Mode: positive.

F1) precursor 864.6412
strong (>30%): 522.5246 [C34H68NO2+] 540.5359 [C34H70NO3+] 523.5296
medium (5-30%): 541.5377 284.2951 [C18H38NO+] 256.2639 [C16H34NO+] 302.3047 [C18H40NO2+] 266.2845 [C18H36N+] 524.5308
weak (<5%): 542.5391 505.5156 504.5182 200.2013 267.2847 605.5467 184.0736 285.2966 190.9028 207.9997 284.8192
-> A weak lead: Hex2Cer 34:0;O2, C46H89NO13, [M+H]+. Confidence 0.63. Elutes at 615 s.

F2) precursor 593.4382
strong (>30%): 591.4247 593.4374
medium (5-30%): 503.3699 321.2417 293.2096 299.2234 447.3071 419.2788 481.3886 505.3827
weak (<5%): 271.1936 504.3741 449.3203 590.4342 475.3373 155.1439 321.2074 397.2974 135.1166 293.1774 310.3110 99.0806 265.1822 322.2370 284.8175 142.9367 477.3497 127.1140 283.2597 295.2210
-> Ion formula probably C33H62NaO7+. Elutes at 621 s.

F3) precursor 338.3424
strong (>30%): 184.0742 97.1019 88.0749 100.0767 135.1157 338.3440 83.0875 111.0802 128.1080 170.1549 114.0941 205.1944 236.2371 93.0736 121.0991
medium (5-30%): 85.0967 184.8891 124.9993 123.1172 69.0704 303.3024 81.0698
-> Fragments with one fitting formula: 123.1172 C9H15+, 111.0802 C7H11O+, 81.0698 C6H9+, 69.0704 C5H9+. Elutes at 622 s.

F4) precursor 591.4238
strong (>30%): 591.4233 [C33H60NaO7+ (precursor)]
medium (5-30%): 293.2087 [C16H30NaO3+] 503.3687 589.4118 321.2421 [C20H33O3+] 299.2218 [C17H31O4+] 271.1888 [C13H28NaO4+] 419.2787 [C23H40NaO5+]
weak (<5%): 504.3756 481.3873 [C27H54NaO5+] 505.3776 294.2109 121.1008 [C9H13+] 321.2066 [C19H29O4+] 475.3325 588.5583 449.3232 [C25H46NaO5+] 149.1329 [C11H17+] 501.3650 127.1121 [C8H15O+] 420.2840 155.1432 [C10H19O+] 355.2853 [C21H39O4+] 531.4095 284.8123 397.2953 [C23H41O5+] 311.3087 465.3892
-> C33H60NaO7+; most likely C33H60O7 as [M+Na]+. No structure assigned. Confidence 0.72. Elutes at 623 s.

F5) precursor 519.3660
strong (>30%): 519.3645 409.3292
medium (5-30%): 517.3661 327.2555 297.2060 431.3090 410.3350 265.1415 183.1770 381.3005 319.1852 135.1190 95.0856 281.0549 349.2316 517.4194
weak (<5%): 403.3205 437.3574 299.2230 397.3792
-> Ion formula probably C29H52NaO6+. Elutes at 631 s.

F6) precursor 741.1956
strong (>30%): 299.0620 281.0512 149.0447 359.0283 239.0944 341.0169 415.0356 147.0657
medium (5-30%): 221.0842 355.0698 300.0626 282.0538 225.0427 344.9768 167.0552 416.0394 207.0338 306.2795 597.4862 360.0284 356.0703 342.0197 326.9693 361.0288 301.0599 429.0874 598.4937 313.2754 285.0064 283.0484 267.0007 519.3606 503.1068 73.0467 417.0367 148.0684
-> Fragments with one fitting formula: 149.0447 C5H9O5+, 147.0657 C6H11O4+. Elutes at 634 s.

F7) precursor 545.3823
strong (>30%): 545.3821 [C31H54NaO6+ (precursor)]
medium (5-30%): 243.1593 [C13H23O4+] 435.3474 [C27H47O4+] 265.1407 [C13H22NaO4+] 407.3167 [C25H43O4+] 543.3895 429.2953 457.3358
weak (<5%): 494.0047 436.3567 [C27H48O4+•] 244.1629 458.3366 303.2305 [C18H32NaO2+] 430.3015 263.2323 123.1151 99.0795 71.0498 [C4H7O+]
-> Ion formula probably C31H54NaO6+. Elutes at 635 s.

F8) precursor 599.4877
strong (>30%): 327.2534 [C19H35O4+] 299.2219 [C17H31O4+] 493.4255 [C31H57O4+] 381.3015 [C23H41O4+]
medium (5-30%): 409.3312 [C25H45O4+] 155.1419 183.1738 [C12H23O+] 328.2567 494.4308 382.3040 300.2263 95.0861 [C7H11+] 465.3943 [C29H53O4+] 481.3877 [C29H53O5+] 145.0859 [C7H13O3+] 410.3340 97.1028 237.2218 [C16H29O+] 111.1155 311.2570 121.1034 109.1004 [C8H13+] 81.0707 [C6H9+] 83.0856 [C6H11+] 99.0790 339.2885 383.3143 265.2560 511.4315 165.1651
weak (<5%): 163.1479 [C12H19+] 149.1306 257.2104 [C15H29O3+] 127.1129 [C8H15O+] 437.3625 [C27H49O4+] 466.3981
-> Ion formula probably C35H67O7+. Elutes at 644 s.

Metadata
Source given for the study: food metagenome
MS platform: maXis
Method: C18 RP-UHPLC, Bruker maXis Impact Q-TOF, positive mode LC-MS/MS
Extract: ethanol
Material: food and beverage
Project: Global Foodomics dataset 3500
Repository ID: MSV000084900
